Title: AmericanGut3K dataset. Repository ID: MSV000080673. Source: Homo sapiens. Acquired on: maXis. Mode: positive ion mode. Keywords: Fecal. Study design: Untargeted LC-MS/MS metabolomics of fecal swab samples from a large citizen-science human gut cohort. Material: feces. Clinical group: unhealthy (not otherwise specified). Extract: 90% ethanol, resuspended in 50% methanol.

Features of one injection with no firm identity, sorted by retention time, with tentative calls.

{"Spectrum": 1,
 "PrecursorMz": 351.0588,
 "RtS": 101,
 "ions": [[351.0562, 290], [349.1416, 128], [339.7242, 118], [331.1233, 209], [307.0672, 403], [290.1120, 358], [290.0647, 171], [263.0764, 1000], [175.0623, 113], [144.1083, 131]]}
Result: Composition C16H12N2NaO6+; not identified further. This ion alone may not settle the call. Much of the strong signal is not assigned to this ion.

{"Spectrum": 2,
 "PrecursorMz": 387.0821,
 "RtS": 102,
 "ions": [[387.0816, 1000, "precursor"], [370.0746, 81], [369.0720, 644, "C18H13N2O7+ (loss of H2O)"], [351.0611, 480, "C18H11N2O6+ (loss of 2 H2O)"], [333.0502, 199], [307.0697, 41, "C17H11N2O4+ (loss of CH4O4)"], [291.0405, 113], [289.0613, 68, "C17H9N2O3+ (loss of CH6O5)"], [277.0622, 41], [263.0437, 179]]}
Result: Ion C18H15N2O8+, likely [M+H]+ of C18H14N2O8; structure open.

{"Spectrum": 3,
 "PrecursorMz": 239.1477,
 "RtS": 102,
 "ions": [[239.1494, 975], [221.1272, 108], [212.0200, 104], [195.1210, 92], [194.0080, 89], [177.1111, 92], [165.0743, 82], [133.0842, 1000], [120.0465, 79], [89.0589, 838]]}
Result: Composition C10H23O6+; not identified further. A better scan would help confirm this.

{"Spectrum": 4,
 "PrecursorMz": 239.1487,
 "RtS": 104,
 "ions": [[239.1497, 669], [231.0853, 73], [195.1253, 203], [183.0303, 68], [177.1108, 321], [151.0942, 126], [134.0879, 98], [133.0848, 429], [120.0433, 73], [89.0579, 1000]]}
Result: Composition C10H23O6+; not identified further. A better scan would help confirm this.

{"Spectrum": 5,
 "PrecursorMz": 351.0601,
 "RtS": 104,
 "ions": [[351.0590, 499, "precursor"], [333.0455, 168, "C16H10N2NaO5+ (loss of H2O)"], [317.1202, 92], [308.0676, 133], [307.0699, 590, "C15H12N2NaO4+ (loss of CO2)"], [306.1449, 113], [290.1239, 96], [264.0807, 159], [263.0781, 1000, "C14H12N2NaO2+ (loss of C2O4)"], [247.1324, 250]]}
Result: Ion formula probably C16H12N2NaO6+. This ion alone may not settle the call.

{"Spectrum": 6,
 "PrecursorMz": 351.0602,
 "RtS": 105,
 "ions": [[307.0695, 304, "C15H12N2NaO4+ (loss of CO2)"], [290.1153, 151], [289.0536, 99], [264.0790, 79], [263.0787, 1000, "C14H12N2NaO2+ (loss of C2O4)"], [247.1301, 104], [247.0970, 84], [247.0158, 78], [246.1232, 82], [219.0800, 89]]}
Result: Ion formula probably C16H12N2NaO6+. This ion alone may not settle the call.

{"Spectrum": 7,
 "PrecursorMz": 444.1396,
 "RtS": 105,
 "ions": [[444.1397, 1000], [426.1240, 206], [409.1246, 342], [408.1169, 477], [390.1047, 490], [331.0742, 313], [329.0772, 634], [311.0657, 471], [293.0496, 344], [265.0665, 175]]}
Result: Mass differences fit 2 H2O to 408.1169.

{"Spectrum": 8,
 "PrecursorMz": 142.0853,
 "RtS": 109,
 "ions": [[142.0851, 1000, "precursor"], [131.9703, 54], [125.0599, 667, "C7H9O2+ (loss of NH3)"], [98.0327, 164], [97.9669, 71], [97.0634, 202], [81.0668, 205]]}
Result: Ion formula probably C7H12NO2+. A better scan would help confirm this.

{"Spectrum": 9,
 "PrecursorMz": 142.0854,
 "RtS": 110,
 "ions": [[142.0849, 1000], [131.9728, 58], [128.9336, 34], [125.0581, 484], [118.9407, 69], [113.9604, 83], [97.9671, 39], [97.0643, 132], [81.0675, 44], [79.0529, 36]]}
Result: Ion formula probably C7H12NO2+. A better scan would help confirm this.

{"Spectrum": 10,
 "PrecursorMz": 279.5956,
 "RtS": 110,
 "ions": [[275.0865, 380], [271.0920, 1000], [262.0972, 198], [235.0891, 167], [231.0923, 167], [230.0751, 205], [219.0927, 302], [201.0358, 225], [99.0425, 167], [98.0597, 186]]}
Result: Unknown.

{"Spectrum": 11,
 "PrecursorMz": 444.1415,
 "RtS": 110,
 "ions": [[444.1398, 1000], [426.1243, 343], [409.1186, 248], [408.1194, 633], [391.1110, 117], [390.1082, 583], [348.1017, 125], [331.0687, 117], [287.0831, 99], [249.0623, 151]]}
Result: Mass differences fit 2 H2O to 408.1194, 3 H2O to 390.1082.

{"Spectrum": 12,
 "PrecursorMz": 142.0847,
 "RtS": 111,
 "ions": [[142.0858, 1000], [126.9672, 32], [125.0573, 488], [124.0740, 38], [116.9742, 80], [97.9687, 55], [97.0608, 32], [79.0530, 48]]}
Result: Ion formula probably C7H12NO2+.

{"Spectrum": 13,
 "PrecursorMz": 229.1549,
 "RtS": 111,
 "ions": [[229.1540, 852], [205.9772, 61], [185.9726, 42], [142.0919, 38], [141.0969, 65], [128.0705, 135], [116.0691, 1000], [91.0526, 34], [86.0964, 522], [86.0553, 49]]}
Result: Composition C11H21N2O3+; not identified further. A better scan would help confirm this.

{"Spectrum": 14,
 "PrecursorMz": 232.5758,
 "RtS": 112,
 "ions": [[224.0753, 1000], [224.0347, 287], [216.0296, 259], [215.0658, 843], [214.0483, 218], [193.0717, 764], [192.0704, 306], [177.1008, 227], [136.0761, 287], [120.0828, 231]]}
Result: No confident match or formula.

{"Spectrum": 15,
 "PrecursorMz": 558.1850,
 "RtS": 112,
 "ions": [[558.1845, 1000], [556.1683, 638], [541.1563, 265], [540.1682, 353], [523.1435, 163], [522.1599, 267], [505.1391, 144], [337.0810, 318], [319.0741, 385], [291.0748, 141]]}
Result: Mass differences fit NH3 to 541.1563. Ranked ion formulas (unconfirmed): C24H32NO14+, score 0.13.

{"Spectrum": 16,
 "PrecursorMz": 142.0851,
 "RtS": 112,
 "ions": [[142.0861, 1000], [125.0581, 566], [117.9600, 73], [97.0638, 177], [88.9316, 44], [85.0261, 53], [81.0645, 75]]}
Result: Mass differences fit NH3 to 125.0581, CH3NO to 97.0638.

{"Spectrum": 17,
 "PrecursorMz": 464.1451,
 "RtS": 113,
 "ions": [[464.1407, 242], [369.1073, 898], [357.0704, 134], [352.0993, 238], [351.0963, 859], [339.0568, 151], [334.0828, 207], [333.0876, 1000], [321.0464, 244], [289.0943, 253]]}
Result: Ranked ion formulas (unconfirmed): C21H23FN3O8+, score 0.18.

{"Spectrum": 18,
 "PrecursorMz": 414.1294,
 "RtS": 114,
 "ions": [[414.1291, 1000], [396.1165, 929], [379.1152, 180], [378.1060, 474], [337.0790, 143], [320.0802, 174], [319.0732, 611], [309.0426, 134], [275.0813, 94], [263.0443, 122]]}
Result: Mass differences fit H2O to 396.1165, 2 H2O to 378.1060. Ranked ion formulas (unconfirmed): C18H19F3N3O5+, score 0.12.

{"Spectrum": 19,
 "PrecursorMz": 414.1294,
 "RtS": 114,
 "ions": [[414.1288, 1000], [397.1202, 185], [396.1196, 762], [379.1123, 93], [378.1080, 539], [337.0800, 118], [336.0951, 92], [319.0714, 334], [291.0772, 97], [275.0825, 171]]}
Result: Mass differences fit H2O to 396.1196, 2 H2O to 378.1080. Ranked ion formulas (unconfirmed): C20H20N3O7+, score 0.73; C16H26NNaO8P+, score 0.26. The first would be C20H19N3O7 as [M+H]+. Under C20H20N3O7+: fragment formulas: 396.1196 C20H18N3O6+, 378.1080 C20H16N3O5+, 337.0800 C18H13N2O5+, 319.0714 C18H11N2O4+, 291.0772 C17H11N2O3+, 275.0825 C17H11N2O2+.

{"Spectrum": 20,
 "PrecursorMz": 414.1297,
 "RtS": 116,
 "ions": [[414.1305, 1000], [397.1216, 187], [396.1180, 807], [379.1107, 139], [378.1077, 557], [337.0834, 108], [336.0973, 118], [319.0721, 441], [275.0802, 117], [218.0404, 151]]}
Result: Mass differences fit H2O to 396.1180, 2 H2O to 378.1077.

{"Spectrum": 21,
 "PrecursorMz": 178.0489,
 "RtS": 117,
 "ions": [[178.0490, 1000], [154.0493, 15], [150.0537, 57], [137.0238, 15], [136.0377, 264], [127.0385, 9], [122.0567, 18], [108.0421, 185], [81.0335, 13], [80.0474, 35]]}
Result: Composition C9H8NO3+; not identified further. A better scan would help confirm this.

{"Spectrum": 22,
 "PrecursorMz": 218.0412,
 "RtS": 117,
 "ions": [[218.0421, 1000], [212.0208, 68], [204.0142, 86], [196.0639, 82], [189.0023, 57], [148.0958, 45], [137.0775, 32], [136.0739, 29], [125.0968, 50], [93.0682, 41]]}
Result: Composition C9H9NNaO4+; not identified further. This ion alone may not settle the call.

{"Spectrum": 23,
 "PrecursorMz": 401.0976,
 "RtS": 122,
 "ions": [[401.0987, 1000, "precursor"], [384.0831, 78], [383.0871, 574, "C19H15N2O7+ (loss of H2O)"], [366.0810, 112], [365.0759, 708, "C19H13N2O6+ (loss of 2 H2O)"], [348.0691, 143], [347.0653, 505, "C19H11N2O5+ (loss of 3 H2O)"], [319.0720, 100, "C18H11N2O4+ (loss of CH6O4)"], [303.0740, 285, "C18H11N2O3+ (loss of CH6O5)"], [219.0907, 101, "C15H11N2+"]]}
Result: Ion C19H17N2O8+, likely [M+H]+ of C19H16N2O8; structure open.

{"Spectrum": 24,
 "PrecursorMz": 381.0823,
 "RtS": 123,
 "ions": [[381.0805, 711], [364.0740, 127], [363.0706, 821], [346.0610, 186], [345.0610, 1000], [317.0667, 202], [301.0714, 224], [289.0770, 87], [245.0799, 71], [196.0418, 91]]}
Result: Mass differences fit H2O to 363.0706, 2 H2O to 345.0610, CH2O2 + H2O to 317.0667.

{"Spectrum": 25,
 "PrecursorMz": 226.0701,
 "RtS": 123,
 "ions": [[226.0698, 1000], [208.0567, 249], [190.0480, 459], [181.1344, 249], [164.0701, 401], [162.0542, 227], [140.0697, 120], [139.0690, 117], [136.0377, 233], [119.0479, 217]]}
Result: Ion formula probably C10H12NO5+.

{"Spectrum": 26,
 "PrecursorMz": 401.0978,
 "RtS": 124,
 "ions": [[401.0979, 1000, "precursor"], [384.0923, 101], [383.0869, 531, "C19H15N2O7+ (loss of H2O)"], [366.0819, 81], [365.0764, 423, "C19H13N2O6+ (loss of 2 H2O)"], [348.0694, 62], [347.0666, 284, "C19H11N2O5+ (loss of 3 H2O)"], [319.0683, 31], [303.0756, 154, "C18H11N2O3+ (loss of CH6O5)"], [275.0816, 59, "C17H11N2O2+"]]}
Result: Ion C19H17N2O8+, likely [M+H]+ of C19H16N2O8; structure open.

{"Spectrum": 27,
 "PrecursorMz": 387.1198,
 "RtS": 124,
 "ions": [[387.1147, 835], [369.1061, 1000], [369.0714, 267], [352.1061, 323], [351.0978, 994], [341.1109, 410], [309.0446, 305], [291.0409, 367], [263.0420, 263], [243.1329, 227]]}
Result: Mass differences fit 2 H2O to 351.0978.

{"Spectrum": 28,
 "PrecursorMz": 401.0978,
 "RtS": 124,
 "ions": [[401.0980, 1000, "precursor"], [384.0892, 90], [383.0866, 547, "C19H15N2O7+ (loss of H2O)"], [366.0787, 68], [365.0768, 398, "C19H13N2O6+ (loss of 2 H2O)"], [348.0672, 54], [347.0666, 260, "C19H11N2O5+ (loss of 3 H2O)"], [319.0719, 32, "C18H11N2O4+ (loss of CH6O4)"], [303.0753, 127, "C18H11N2O3+ (loss of CH6O5)"], [219.0919, 27, "C15H11N2+"]]}
Result: Ion C19H17N2O8+, likely [M+H]+ of C19H16N2O8; structure open.

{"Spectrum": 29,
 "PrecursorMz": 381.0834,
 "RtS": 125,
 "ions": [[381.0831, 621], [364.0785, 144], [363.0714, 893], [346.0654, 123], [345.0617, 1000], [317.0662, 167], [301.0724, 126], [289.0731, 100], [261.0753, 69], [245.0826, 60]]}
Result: Mass differences fit H2O to 363.0714, 2 H2O to 345.0617, CH2O2 + H2O to 317.0662.

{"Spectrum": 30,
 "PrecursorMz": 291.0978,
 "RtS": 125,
 "ions": [[291.0959, 1000, "precursor"], [274.0898, 67], [273.0863, 568, "C14H13N2O4+ (loss of H2O)"], [245.0580, 51], [229.0961, 236, "C13H13N2O2+ (loss of CH2O3)"], [201.1016, 215, "C12H13N2O+ (loss of C2H2O4)"], [199.0503, 45, "C11H7N2O2+ (loss of C3H8O3)"], [173.0731, 52], [146.0582, 48], [132.0439, 61, "C8H6NO+"]]}
Result: Ion C14H15N2O5+, likely [M+H]+ of C14H14N2O5; structure open.

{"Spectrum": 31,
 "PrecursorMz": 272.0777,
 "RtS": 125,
 "ions": [[272.0775, 760, "precursor"], [262.0798, 67], [255.0774, 127], [254.0657, 1000, "C12H8N5O2+ (loss of H2O)"], [227.0901, 109], [226.0725, 505, "C11H8N5O+ (loss of CH2O2)"], [207.0486, 62], [198.0778, 240, "C10H8N5+ (loss of C2H2O3)"], [197.0684, 115, "C10H7N5+•"], [144.0501, 65]]}
Result: Ion C12H10N5O3+, likely [M+H]+ of C12H9N5O3; structure open.

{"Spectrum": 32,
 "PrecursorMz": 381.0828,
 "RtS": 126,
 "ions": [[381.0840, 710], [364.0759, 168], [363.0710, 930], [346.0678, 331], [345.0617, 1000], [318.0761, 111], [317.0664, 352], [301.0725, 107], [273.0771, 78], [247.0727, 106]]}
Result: Mass differences fit H2O to 363.0710, 2 H2O to 345.0617, CH2O2 + H2O to 317.0664. Ranked ion formulas (unconfirmed): C18H13N4O6+, score 0.48.

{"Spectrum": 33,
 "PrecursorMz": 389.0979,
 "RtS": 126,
 "ions": [[389.0981, 1000, "precursor"], [371.0867, 221, "C18H15N2O7+ (loss of H2O)"], [327.0605, 65, "C16H11N2O6+ (loss of C2H6O2)"], [310.0534, 124], [309.0500, 937, "C16H9N2O5+ (loss of C2H8O3)"], [291.0396, 412], [263.0447, 365], [235.0497, 144], [207.0547, 117, "C13H7N2O+"], [179.0600, 59, "C12H7N2+"]]}
Result: Ion C18H17N2O8+, likely [M+H]+ of C18H16N2O8; structure open.

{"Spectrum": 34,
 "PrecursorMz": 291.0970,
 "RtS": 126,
 "ions": [[291.0960, 1000, "precursor"], [274.0887, 100], [273.0861, 726, "C14H13N2O4+ (loss of H2O)"], [230.0986, 41], [229.0966, 329, "C13H13N2O2+ (loss of CH2O3)"], [202.1034, 37], [201.1022, 152, "C12H13N2O+ (loss of C2H2O4)"], [199.0499, 89, "C11H7N2O2+ (loss of C3H8O3)"], [171.0553, 42, "C10H7N2O+"], [146.0597, 34, "C9H8NO+"]]}
Result: Ion C14H15N2O5+, likely [M+H]+ of C14H14N2O5; structure open.
